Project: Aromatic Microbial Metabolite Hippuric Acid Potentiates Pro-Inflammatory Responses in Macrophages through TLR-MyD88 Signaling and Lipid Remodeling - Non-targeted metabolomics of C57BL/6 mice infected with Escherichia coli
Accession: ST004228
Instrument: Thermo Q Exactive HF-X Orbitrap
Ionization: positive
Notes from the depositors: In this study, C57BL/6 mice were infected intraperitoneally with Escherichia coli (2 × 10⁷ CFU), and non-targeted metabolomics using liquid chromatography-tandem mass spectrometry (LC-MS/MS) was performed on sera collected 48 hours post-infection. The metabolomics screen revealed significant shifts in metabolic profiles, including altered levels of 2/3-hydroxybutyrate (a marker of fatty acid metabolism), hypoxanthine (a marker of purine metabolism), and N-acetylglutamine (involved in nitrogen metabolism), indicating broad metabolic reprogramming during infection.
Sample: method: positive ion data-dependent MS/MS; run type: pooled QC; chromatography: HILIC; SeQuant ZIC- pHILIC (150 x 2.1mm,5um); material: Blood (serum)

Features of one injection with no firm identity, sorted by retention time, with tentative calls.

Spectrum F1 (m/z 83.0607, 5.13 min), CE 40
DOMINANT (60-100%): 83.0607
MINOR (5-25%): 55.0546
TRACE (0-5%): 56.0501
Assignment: C4H7N2+; most likely C4H6N2 as [M+H]+. No structure assigned.

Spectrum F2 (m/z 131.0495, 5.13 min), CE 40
DOMINANT (60-100%): 103.0546 [C8H7+ (loss of CO)]
MINOR (5-25%): 73.0649	131.0502 [precursor]
Assignment: C9H7O+; most likely C9H6O as [M+H]+. No structure assigned. A better scan would help confirm this. Confidence 0.71.

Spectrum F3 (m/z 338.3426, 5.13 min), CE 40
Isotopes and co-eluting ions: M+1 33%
DOMINANT (60-100%): 338.3423 [precursor]
MAJOR (25-60%): 83.0857 [C6H11+]	112.0507	114.0661
MINOR (5-25%): 55.0547 [C4H7+]	57.0703 [C4H9+]	69.0702 [C5H9+]	71.0856 [C5H11+]	79.0542 [C6H7+]	81.0701 [C6H9+]	85.1014 [C6H13+]	93.0702 [C7H9+]	95.0858 [C7H11+]	97.0654 [C6H9O+]	97.1013 [C7H13+]	101.9423	107.0856 [C8H11+]	109.1016 [C8H13+]	110.9388	111.0805 [C7H11O+]	111.1169 [C8H15+]	120.0805	121.1012 [C9H13+]	135.1169 [C10H15+]	149.1329 [C11H17+ (loss of C11H27NO)]	190.0610	226.0830	303.3046 [C22H39+ (loss of H2O + NH3)]	321.3157 [C22H41O+ (loss of NH3)]
Assignment: Composition C22H44NO+; not identified further. Confidence 1.00.

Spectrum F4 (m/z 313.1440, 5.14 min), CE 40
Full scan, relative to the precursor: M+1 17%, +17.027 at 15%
DOMINANT (60-100%): 91.0545 [C7H7+]
MAJOR (25-60%): 149.0238 [C8H5O3+ (loss of C11H16O)]
MINOR (5-25%): 193.1340
TRACE (0-5%): 56.0499	105.0451	176.1080
Assignment: [M+H]+ of C19H20O4; probably Benzyl butyl phthalate, CCCCOC(=O)c1ccccc1C(=O)OCc1ccccc1 or a near isomer. Likely class: Benzene and substituted derivatives. Confidence 0.86.
Structure candidates for C19H20O4 [M+H]+, most likely first: Benzyl butyl phthalate, CCCCOC(=O)c1ccccc1C(=O)OCc1ccccc1: 0.86 | other: 0.14

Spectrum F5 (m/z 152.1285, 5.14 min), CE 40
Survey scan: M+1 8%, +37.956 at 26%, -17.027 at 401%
DOMINANT (60-100%): 73.0650 [C4H9O+ (piece *CCOCC)]	110.0716
MAJOR (25-60%): 89.0601 [C4H9O2+ (loss of C2H9NO)]	111.0812	135.1022 [C6H15O3+ (loss of NH3)]
MINOR (5-25%): 59.0494 [C3H7O+ (loss of C3H11NO2)]	83.0609	90.0633	107.0493	117.0910 [C6H13O2+ (loss of H2O + NH3)]	124.0759	135.0303
TRACE (0-5%): 86.0020
Assignment: Likely 2-(2-Ethoxyethoxy)ethanol, CCOCCOCCO (C6H14O3, [M+NH4]+). Likely class: Organooxygen compounds. Confidence 0.75.
Structure candidates for C6H14O3 [M+NH4]+, most likely first: 2-(2-Ethoxyethoxy)ethanol, CCOCCOCCO: 0.75 | other: 0.25

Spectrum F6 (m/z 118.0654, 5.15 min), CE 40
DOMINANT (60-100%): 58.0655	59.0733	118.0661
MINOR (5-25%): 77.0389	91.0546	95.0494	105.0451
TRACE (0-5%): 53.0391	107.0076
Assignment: Composition C8H8N+; not identified further. The spectrum may be mixed.

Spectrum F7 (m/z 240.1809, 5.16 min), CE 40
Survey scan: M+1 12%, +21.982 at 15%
DOMINANT (60-100%): 104.0709	137.0461	195.1232 [C8H19O5+ (loss of C2H7N)]
MAJOR (25-60%): 89.0599 [C4H9O2+ (loss of C6H17NO3)]	194.1379
MINOR (5-25%): 58.0656	68.0135	86.0602	90.0633	125.1076	133.0865	134.0897	152.1192	166.1429	170.1293	171.1134	177.1124 [C8H17O4+ (loss of C2H9NO)]	213.1314	222.1319	233.1376
Assignment: Tentative composition C10H26NO5+. The call may need more than this one scan. Confidence 0.81.

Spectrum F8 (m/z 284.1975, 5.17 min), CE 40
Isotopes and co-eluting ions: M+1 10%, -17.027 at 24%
DOMINANT (60-100%): 239.1386
MAJOR (25-60%): 89.0598	193.1335 [C11H17N2O+ (loss of C3H9NO2)]
MINOR (5-25%): 57.0702 [C4H9+]	133.0867	217.9002
Assignment: Tentative composition C14H26N3O3+. Confidence 0.57.

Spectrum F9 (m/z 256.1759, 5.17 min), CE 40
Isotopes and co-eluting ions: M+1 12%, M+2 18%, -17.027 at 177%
DOMINANT (60-100%): 89.0601 [C4H9O2+ (loss of C6H17NO4)]	239.1498 [C10H23O6+ (loss of NH3)]
MAJOR (25-60%): 133.0866 [C6H13O3+ (loss of C4H13NO3)]
MINOR (5-25%): 122.8456	212.0949	230.9823
Assignment: [M+NH4]+ of C10H22O6; probably pentaethylene glycol, OCCOCCOCCOCCOCCO or a near isomer. Likely class: Organooxygen compounds. Confidence 0.74.
Structure candidates for C10H22O6 [M+NH4]+, most likely first: pentaethylene glycol, OCCOCCOCCOCCOCCO: 0.45 | other: 0.55

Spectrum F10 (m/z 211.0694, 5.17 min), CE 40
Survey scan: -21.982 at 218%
DOMINANT (60-100%): 211.0698 [precursor]
MAJOR (25-60%): 72.0810 [C4H10N+ (loss of C3H2NNaO4)]	90.0917 [C4H12NO+ (loss of C3NNaO3)]	123.0115
MINOR (5-25%): 53.0221	58.0657 [C3H8N+ (loss of C4H4NNaO4)]	59.0495 [C3H7O+ (loss of C4H5N2NaO3)]	98.9847	105.0337 [C7H5O+ (loss of H7N2NaO3)]	149.0599	168.0697	194.0428 [C7H9NNaO4+ (loss of NH3)]
TRACE (0-5%): 50.0203	53.0245	83.9567	89.0596 [C4H9O2+ (loss of C3H3N2NaO2)]	95.0855 [C7H11+ (loss of HN2NaO4)]	123.0529 [C4H8N2NaO+ (loss of C3H4O3)]	139.1223	140.1261	193.1606
Assignment: Composition C7H12N2NaO4+; not identified further. Likely class: Carboxylic acids and derivatives. Confidence 0.99.

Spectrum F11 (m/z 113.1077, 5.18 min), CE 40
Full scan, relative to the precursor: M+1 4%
DOMINANT (60-100%): 70.0654 [C4H8N+ (loss of C2H5N)]	96.0812 [C6H10N+ (loss of NH3)]	113.1077 [precursor]
MINOR (5-25%): 69.0333	86.0713
Assignment: C6H13N2+; most likely C6H12N2 as [M+H]+. No structure assigned. Confidence 0.83.

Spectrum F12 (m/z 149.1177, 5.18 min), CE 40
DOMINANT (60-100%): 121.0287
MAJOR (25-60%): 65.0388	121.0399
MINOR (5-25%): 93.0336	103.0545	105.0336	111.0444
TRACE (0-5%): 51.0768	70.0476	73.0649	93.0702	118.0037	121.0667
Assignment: Tentative composition C7H17O3+. The spectrum may be mixed.

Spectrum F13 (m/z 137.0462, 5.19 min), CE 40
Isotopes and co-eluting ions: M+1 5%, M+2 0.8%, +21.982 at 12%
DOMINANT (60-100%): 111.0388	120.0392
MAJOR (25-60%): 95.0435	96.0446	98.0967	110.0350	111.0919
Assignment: Composition C5H5N4O+; not identified further. A better scan would help confirm this. Much of the strong signal is not assigned to this ion.

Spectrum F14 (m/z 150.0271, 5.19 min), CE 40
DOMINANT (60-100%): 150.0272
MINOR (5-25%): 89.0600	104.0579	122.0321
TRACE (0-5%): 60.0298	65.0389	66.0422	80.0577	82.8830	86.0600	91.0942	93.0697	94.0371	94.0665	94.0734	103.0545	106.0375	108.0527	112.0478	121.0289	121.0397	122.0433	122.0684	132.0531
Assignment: Losses from the precursor: CO to 122.0321, CO2 to 106.0375.

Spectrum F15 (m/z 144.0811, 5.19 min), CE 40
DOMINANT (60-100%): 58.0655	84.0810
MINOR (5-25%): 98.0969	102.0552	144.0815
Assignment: Composition C10H10N+; not identified further. This ion alone may not settle the call. The spectrum may be mixed.

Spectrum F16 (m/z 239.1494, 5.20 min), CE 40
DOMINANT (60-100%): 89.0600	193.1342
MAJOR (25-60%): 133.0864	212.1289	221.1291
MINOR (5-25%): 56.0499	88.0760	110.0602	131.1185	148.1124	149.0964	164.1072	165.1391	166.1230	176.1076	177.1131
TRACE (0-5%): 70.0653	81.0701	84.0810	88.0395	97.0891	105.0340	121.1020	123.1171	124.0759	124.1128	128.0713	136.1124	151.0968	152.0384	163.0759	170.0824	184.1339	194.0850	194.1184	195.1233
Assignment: Small ions: 166.1230 C10H16NO+, 165.1391 C10H17N2+, 164.1072 C10H14NO+, 133.0864 C6H13O3+, 131.1185 C6H15N2O+, 110.0602 C6H8NO+, 89.0600 C4H9O2+, 88.0760 C4H10NO+, 56.0499 C3H6N+. The spectrum may be mixed.
